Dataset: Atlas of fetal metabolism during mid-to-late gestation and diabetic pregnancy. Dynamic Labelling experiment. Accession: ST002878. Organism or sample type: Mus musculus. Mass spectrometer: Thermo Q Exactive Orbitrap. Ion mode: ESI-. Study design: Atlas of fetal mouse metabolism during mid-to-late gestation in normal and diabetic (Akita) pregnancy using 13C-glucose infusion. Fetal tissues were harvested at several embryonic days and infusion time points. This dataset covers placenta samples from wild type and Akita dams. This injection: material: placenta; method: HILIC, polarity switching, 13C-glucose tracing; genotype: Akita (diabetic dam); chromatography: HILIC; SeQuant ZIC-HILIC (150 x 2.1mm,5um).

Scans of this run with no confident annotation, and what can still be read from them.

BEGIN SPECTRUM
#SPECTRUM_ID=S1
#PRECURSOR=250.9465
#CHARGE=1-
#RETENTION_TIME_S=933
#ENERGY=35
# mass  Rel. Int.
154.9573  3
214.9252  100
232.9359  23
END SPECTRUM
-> Likely inorganic or metal-containing ion.

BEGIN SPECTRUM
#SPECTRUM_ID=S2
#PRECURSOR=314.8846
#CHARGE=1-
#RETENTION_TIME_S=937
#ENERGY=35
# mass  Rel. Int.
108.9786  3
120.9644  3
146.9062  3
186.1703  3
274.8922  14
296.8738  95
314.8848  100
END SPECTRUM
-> Likely inorganic or metal-containing ion.

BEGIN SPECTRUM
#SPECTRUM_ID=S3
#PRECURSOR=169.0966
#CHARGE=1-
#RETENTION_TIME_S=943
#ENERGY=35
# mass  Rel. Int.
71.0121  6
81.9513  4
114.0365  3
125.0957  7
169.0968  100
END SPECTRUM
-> Composition C8H13N2O2-; not identified further. This scan alone may not settle the call.

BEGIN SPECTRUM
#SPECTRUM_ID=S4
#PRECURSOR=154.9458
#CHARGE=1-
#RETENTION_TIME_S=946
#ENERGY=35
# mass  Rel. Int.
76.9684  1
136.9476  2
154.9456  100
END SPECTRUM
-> Likely inorganic or metal-containing ion. This scan alone may not settle the call.

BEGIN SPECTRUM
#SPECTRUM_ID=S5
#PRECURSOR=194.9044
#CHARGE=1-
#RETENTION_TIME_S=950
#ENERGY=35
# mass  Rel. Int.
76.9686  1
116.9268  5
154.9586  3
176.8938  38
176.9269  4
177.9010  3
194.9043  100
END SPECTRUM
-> Likely inorganic or metal-containing ion.

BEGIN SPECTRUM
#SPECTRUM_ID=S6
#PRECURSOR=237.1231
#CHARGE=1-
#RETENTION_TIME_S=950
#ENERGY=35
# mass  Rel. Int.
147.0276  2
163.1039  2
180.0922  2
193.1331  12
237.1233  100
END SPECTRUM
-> Ion formula probably C12H17N2O3-. This scan alone may not settle the call.

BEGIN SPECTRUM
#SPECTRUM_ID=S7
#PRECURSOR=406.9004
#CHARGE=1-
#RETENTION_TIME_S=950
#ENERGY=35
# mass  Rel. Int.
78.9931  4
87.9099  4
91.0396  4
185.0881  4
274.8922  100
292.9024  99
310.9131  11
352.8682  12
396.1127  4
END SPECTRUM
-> Likely inorganic or metal-containing ion.

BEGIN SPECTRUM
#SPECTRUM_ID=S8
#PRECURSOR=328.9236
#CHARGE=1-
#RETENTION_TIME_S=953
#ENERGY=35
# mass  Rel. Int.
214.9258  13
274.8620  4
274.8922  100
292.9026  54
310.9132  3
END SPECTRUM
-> Likely inorganic or metal-containing ion.

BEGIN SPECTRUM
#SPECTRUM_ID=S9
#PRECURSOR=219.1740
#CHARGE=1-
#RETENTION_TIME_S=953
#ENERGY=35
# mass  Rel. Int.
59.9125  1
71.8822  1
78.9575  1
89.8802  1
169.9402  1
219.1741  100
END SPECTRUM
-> Ion formula probably C15H23O-.

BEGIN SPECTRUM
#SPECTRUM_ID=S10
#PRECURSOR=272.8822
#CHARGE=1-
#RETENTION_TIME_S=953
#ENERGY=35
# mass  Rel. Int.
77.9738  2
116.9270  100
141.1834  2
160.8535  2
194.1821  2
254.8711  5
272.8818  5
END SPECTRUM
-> Likely inorganic or metal-containing ion.

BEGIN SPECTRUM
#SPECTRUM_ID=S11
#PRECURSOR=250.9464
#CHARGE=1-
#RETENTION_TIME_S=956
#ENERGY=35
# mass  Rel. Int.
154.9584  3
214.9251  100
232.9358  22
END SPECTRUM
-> Likely inorganic or metal-containing ion.

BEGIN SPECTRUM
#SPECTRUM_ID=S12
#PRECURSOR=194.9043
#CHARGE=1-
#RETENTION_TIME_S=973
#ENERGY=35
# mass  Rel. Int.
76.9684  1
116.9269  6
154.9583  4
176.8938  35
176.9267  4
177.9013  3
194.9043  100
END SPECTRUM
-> Likely inorganic or metal-containing ion.

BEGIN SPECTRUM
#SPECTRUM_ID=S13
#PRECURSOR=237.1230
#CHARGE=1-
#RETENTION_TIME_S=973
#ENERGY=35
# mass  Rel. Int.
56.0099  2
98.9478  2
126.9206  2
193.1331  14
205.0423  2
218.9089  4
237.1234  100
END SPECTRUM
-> Composition C12H17N2O3-; not identified further. This scan alone may not settle the call.

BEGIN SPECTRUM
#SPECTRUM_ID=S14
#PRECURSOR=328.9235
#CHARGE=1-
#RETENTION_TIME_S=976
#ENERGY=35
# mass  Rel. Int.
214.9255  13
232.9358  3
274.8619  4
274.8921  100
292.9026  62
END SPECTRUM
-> Likely inorganic or metal-containing ion.

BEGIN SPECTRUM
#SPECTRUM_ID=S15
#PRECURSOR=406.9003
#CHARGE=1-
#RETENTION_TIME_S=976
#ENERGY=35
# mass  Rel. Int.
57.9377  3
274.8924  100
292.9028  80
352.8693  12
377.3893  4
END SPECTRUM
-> Likely inorganic or metal-containing ion.
